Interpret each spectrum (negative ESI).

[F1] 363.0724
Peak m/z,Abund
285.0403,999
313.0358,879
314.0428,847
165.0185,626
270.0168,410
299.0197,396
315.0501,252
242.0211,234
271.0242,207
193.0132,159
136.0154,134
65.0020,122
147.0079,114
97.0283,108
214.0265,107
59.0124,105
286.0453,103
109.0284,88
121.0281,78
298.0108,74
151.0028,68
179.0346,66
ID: Best ion formula, uncertain: C17H15O9-. (p = 0.90). Energy setting: 27.5.
Fragment ions: 165.0185: C8H5O4-; 179.0346: C9H7O4-; 285.0403: C15H9O6- (C2H6O3 lost); 313.0358: C16H9O7- (CH6O2 lost); 314.0428: C16H10O7-•

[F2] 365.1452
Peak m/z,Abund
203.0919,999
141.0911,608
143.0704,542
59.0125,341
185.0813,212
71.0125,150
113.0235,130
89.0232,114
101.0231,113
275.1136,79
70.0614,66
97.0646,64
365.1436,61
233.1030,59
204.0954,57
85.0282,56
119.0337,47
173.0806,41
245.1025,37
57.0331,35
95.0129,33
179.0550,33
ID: Neutral losses: C6H10O5 to 203.0919, C6H12O6 to 185.0813. No confident formula. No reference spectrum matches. Energy setting: 27.5.

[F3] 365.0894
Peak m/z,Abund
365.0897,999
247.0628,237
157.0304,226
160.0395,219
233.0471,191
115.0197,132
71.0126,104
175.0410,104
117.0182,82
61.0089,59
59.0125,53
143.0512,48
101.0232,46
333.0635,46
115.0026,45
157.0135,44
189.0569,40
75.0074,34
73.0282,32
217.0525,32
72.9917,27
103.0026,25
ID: Neutral losses: CH4O to 333.0635, C5H8O4 to 233.0471, C6H8O6 to 189.0569. No confident formula. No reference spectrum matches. Energy setting: 27.5.

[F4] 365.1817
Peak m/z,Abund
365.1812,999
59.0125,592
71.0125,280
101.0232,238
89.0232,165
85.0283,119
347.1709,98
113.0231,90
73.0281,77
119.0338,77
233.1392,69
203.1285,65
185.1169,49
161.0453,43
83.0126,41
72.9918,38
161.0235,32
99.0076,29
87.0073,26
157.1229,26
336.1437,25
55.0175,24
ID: Neutral losses: H2O to 347.1709, C5H8O4 to 233.1392, C6H10O5 to 203.1285. No confident formula. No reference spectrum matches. Energy setting: 27.5.

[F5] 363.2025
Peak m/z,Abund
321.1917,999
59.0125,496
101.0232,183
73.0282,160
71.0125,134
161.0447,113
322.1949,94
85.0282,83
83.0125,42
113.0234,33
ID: Ion C17H31O8-, likely [M-H]- of C17H32O8; structure open. Energy setting: 27.5.

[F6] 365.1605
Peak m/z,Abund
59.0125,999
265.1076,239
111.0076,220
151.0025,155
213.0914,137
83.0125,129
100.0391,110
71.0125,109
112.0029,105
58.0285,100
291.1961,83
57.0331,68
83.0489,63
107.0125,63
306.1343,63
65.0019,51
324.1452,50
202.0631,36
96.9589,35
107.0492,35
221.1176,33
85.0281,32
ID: Ion C19H25O7-, likely [M-H]- of C19H26O7; structure open. Energy setting: 27.5.

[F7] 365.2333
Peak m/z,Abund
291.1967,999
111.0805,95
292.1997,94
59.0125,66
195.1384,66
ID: Tentative formulas, best first: C21H33O5- (score 0.75, explains 41%). Top candidate: [M-H]- of C21H34O5. If C21H33O5-: fragments: 291.1967 C18H27O3-, 195.1384 C12H19O2-. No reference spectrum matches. Energy setting: 27.5.

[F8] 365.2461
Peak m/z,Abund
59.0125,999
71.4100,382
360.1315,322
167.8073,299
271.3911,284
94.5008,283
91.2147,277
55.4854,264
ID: Best ion formula, uncertain: C18H38O5P-. Some main peaks are unassigned, so the spectrum may be mixed. Energy setting: 27.5.

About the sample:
Organism listed for the study: Liriodendron chinense
Instrument: Q Exactive
Dataset: Reference metabolome of Liriodendron chinense, several tissues, redundant spectra removed
